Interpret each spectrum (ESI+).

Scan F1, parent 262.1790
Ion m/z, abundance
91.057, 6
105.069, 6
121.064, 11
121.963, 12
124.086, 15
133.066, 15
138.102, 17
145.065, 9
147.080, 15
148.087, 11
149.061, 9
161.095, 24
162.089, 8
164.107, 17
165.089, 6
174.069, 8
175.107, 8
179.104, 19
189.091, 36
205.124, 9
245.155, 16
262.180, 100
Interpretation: Main product ions: 189.091 C12H13O2+, 164.107 C10H14NO+. Ion formula probably C16H24NO2+. Elutes at 731 s.

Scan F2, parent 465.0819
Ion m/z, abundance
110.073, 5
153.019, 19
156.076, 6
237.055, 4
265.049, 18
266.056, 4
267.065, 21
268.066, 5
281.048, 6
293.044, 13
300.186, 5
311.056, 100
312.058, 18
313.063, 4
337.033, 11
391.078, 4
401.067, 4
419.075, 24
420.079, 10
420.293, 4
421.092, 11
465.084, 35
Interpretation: Precursor loses CO2 to 421.092, CH2O2 to 419.075. C24H17O10+; most likely C24H16O10 as [M+H]+. No structure assigned. Elutes at 243 s.

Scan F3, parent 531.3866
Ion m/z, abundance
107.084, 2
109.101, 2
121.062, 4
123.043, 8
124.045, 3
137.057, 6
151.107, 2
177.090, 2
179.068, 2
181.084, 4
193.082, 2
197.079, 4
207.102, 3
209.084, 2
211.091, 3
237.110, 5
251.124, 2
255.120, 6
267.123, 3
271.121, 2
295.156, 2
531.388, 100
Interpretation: Low-mass fragments fit 151.107 C5H15N2O3+, 109.101 C8H13+. Elutes at 449 s.

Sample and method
Sample origin: Ceratotherium simum simum
Acquired on: maXis
Preparation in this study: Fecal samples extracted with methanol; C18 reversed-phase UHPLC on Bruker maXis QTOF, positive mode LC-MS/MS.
Material: feces
Extract: methanol
Method: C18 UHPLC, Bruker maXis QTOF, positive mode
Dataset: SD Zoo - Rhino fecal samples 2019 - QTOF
